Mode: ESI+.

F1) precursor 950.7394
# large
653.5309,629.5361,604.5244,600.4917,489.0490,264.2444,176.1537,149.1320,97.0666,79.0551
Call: Small ions: 149.1320 C11H17+, 79.0551 C6H7+. Elutes at 7.7 min.

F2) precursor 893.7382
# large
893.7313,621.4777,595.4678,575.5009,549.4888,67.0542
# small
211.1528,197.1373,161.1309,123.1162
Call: Small ions: 123.1162 C9H15+, 67.0542 C5H7+. Elutes at 7.8 min.

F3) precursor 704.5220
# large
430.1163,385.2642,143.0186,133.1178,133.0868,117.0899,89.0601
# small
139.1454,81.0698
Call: Ion C34H74NO13+, likely [M+NH4]+ of C34H70O13; structure open. Elutes at 8.9 min.
Assigned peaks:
- m/z 143.0186 C2H7O7+
- m/z 133.0868 C6H13O3+
- m/z 117.0899 C6H13O2+
- m/z 89.0601 C4H9O2+
- m/z 81.0698 C6H9+
Ranked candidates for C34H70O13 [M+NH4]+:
- CCCCCCCCCCOCCOCCOCCOCCOCCOCCOCCOCCOCCOCCOCCOCCO (0.11)
- CC(C)CCOCCOCCOCCOCCOCCOCCOCCOCCOCCOCCOCCOCCOCCC(C)C (0.04)
- CCCCCOCCOCCOCCOCCOCCOCCOCCOCCOCCOCCOCCOCCOCCCCC (0.04)
- other (0.81)

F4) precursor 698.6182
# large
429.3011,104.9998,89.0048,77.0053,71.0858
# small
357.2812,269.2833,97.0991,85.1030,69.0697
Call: Small ions: 71.0858 C5H11+, 69.0697 C5H9+. Elutes at 9.0 min.

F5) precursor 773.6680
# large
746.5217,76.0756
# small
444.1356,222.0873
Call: Tentatively the lipid HexCer 38:1;O2 (C44H85NO8, [M+NH4]+). Elutes at 9.1 min.
Assigned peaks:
- m/z 222.0873 C12H14O4+•
- m/z 76.0756 C3H10NO+

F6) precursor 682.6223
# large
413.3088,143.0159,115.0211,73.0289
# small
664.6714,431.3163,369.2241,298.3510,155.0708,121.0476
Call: Tentative formulas, best first: C42H84NO3S+ 0.08. Small ions: 155.0708 C8H11O3+, 73.0289 C3H5O2+. Elutes at 9.6 min.

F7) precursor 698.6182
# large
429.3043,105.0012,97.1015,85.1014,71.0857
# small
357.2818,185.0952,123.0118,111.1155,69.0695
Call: Small ions: 97.1015 C7H13+, 85.1014 C6H13+, 71.0857 C5H11+, 69.0695 C5H9+. Elutes at 10.1 min.

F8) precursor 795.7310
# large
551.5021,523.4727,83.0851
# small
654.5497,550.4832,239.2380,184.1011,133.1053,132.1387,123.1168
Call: Small ions: 132.1387 C7H18NO+, 123.1168 C9H15+, 83.0851 C6H11+. Elutes at 10.2 min.

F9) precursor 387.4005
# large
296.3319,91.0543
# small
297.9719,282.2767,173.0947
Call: Ion formula probably C28H51+. Elutes at 11.1 min.
Assigned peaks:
- m/z 91.0543 C7H7+

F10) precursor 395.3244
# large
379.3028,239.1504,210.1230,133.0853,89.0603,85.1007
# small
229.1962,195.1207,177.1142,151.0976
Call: Small ions: 89.0603 C4H9O2+, 85.1007 C6H13+. Commonly read as 89.0603 (polyethylene glycol unit), though other structures fit. Elutes at 11.3 min.

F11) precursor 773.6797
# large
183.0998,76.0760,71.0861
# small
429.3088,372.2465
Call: Small ions: 76.0760 C3H10NO+, 71.0861 C5H11+. Elutes at 12.9 min.

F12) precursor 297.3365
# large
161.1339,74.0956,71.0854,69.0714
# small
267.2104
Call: Small ions: 74.0956 C4H12N+, 71.0854 C5H11+. Elutes at 13.4 min.

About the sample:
Instrument: 6560 Q-TOF LC/MS
Study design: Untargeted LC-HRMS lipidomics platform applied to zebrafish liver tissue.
Run type: pooled QC
Dataset: Lipidomics of zebrafish liver tissues
